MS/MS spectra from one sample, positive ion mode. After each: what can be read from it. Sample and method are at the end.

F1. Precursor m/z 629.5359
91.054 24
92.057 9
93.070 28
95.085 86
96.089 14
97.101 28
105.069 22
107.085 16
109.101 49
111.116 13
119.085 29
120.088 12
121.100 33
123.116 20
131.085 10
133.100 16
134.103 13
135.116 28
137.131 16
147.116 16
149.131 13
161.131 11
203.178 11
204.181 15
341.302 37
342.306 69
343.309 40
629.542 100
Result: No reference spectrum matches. No formula scored well. Low-mass fragments fit 161.131 C12H17+, 149.131 C11H17+, 147.116 C11H15+, 137.131 C10H17+, 135.116 C10H15+, 133.100 C10H13+, 131.085 C10H11+, 123.116 C9H15+, 121.100 C9H13+, 119.085 C9H11+, 111.116 C8H15+, 109.101 C8H13+, 107.085 C8H11+, 105.069 C8H9+, 97.101 C7H13+, 95.085 C7H11+, 93.070 C7H9+, 91.054 C7H7+. Retention 49.2 min.

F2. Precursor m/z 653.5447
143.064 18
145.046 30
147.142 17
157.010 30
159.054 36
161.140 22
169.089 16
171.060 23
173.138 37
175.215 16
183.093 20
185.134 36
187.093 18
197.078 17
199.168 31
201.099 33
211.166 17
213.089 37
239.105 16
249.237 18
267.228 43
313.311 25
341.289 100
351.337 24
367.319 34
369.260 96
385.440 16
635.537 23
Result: Ion formula C43H73O4+; adduct and structure open. This scan alone may not settle the call. Much of the strong signal is not assigned to this ion. Retention 49.8 min.

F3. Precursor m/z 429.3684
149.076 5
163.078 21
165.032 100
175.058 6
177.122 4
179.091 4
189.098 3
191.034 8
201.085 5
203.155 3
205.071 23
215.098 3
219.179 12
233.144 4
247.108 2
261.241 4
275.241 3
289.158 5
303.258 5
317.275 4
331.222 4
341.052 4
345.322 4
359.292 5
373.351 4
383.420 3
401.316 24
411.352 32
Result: Ion formula probably C29H49O2+. Much of the strong signal is not assigned to this ion. Retention 48.0 min.

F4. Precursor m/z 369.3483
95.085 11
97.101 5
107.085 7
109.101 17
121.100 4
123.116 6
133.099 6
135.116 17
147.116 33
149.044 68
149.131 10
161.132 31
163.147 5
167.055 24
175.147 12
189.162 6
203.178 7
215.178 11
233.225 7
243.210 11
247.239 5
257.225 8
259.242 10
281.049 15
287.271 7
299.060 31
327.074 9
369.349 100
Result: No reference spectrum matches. No formula scored well. Low-mass fragments fit 163.147 C12H19+, 161.132 C12H17+, 149.131 C11H17+, 147.116 C11H15+, 135.116 C10H15+, 123.116 C9H15+, 121.100 C9H13+, 109.101 C8H13+, 107.085 C8H11+, 97.101 C7H13+, 95.085 C7H11+. Retention 51.7 min.

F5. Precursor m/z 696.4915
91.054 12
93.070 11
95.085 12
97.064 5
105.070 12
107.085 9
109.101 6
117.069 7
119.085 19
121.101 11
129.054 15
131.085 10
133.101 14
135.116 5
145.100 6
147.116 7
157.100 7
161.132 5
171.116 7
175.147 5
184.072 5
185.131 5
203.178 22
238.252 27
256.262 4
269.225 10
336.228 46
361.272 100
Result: Likely formula C39H70NO7P ([M+H]+, ion C39H71NO7P+). Class: Glycerophospholipids. Retention 50.9 min.
Peaks:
91.054 = C7H7+
93.070 = C7H9+
95.085 = C7H11+
97.064 = C6H9O+
105.070 = C8H9+
107.085 = C8H11+
109.101 = C8H13+
117.069 = C9H9+
119.085 = C9H11+
121.101 = C9H13+
129.054 = C6H9O3+
131.085 = C10H11+
133.101 = C10H13+
135.116 = C10H15+
145.100 = C11H13+
147.116 = C11H15+
157.100 = C12H13+
161.132 = C12H17+
171.116 = C13H15+
175.147 = C13H19+
184.072 = C5H15NO4P+
185.131 = C14H17+
203.178 = C15H23+
238.252 = C16H32N+
269.225 = C20H29+
336.228 = C16H35NO4P+
361.272 = C23H37O3+

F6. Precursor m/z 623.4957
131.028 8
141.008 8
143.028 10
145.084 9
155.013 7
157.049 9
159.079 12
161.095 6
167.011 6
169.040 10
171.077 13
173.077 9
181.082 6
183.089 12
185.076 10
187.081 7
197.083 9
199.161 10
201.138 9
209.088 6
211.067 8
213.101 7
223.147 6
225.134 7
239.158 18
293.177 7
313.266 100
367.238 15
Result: Ion formula C41H67O4+; adduct and structure open. This scan alone may not settle the call. Much of the strong signal is not assigned to this ion. Retention 52.2 min.

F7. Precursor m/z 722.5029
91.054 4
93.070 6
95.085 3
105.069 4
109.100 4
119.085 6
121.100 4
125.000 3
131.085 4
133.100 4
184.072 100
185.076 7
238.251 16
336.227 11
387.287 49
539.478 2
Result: Ion formula probably C41H73NO7P+. Class: Glycerophospholipids. Retention 51.5 min.
Peaks:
91.054 = C7H7+
93.070 = C7H9+
105.069 = C8H9+
109.100 = C8H13+
119.085 = C9H11+
121.100 = C9H13+
131.085 = C10H11+
133.100 = C10H13+
184.072 = C5H15NO4P+
238.251 = C16H32N+
336.227 = C16H35NO4P+
387.287 = C25H39O3+

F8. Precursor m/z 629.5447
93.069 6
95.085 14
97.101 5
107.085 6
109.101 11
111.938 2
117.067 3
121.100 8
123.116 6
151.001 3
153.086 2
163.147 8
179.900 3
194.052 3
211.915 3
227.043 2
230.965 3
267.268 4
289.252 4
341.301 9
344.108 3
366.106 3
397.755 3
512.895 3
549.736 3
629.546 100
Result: Ion formula probably C41H73O4+. Retention 50.4 min.
Peaks:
93.069 = C7H9+
95.085 = C7H11+
97.101 = C7H13+
107.085 = C8H11+
109.101 = C8H13+
121.100 = C9H13+
123.116 = C9H15+
163.147 = C12H19+
267.268 = C18H35O+
289.252 = C20H33O+
341.301 = C21H41O3+
629.546 = C41H73O4+ precursor

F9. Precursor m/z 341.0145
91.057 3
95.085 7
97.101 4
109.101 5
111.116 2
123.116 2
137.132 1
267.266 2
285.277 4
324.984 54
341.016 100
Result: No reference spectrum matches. No formula scored well. Low-mass fragments fit 109.101 C8H13+, 97.101 C7H13+, 95.085 C7H11+. Retention 49.1 min.

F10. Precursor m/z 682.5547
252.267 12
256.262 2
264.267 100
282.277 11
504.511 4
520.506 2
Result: Tentatively the lipid HexCer 34:1;O2 (C40H77NO8, [M+H-H2O]+). Retention 51.6 min.
Peaks:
252.267 = C17H34N+
264.267 = C18H34N+
282.277 = C18H36NO+

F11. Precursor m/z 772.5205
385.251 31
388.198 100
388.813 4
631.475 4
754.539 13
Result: Tentatively the lipid PE 40:7 (C45H76NO8P, [M+H-H2O]+). Retention 52.0 min.
Peaks:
385.251 = C28H33O+
388.198 = C19H33O6P+•

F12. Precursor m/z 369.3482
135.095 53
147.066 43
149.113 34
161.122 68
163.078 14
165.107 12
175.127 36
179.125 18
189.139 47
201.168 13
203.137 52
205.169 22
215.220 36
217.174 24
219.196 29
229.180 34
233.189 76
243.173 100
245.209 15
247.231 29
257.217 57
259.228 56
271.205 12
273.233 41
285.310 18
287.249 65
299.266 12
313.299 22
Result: Ion formula C27H45+; adduct and structure open. This scan alone may not settle the call. Much of the strong signal is not assigned to this ion. Retention 50.3 min.

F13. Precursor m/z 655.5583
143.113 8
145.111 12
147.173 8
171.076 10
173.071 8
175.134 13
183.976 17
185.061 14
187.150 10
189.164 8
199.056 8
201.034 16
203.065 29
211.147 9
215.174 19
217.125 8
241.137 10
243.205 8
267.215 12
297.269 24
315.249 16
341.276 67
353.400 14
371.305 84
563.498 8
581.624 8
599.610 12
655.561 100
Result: Ion formula C43H75O4+; adduct and structure open. This scan alone may not settle the call. Much of the strong signal is not assigned to this ion. Retention 51.4 min.

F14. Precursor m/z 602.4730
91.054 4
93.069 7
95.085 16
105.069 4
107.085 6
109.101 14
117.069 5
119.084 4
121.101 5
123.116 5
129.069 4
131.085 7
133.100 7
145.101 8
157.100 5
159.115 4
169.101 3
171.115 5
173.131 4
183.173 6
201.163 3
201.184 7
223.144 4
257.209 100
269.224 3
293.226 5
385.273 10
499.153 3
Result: Ion formula probably C37H64NO5+. Retention 50.9 min.
Peaks:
91.054 = C7H7+
93.069 = C7H9+
95.085 = C7H11+
105.069 = C8H9+
107.085 = C8H11+
109.101 = C8H13+
117.069 = C9H9+
119.084 = C9H11+
121.101 = C9H13+
123.116 = C9H15+
129.069 = C10H9+
131.085 = C10H11+
133.100 = C10H13+
145.101 = C11H13+
157.100 = C12H13+
159.115 = C12H15+
171.115 = C13H15+
183.173 = C12H23O+
201.184 = C12H25O2+
257.209 = C15H29O3+
293.226 = C22H29+
385.273 = C25H37O3+

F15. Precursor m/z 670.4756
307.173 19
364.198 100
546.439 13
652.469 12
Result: Ion formula C37H69NO7P+; adduct and structure open. Class: Glycerophospholipids. This scan alone may not settle the call. Retention 50.8 min.
Peaks:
652.469 = C37H67NO6P+ (H2O lost)

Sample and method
Organism or sample type: Mus musculus
Material: lung
Method: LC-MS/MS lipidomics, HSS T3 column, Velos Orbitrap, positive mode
Strain: C57BL/6J
Dataset: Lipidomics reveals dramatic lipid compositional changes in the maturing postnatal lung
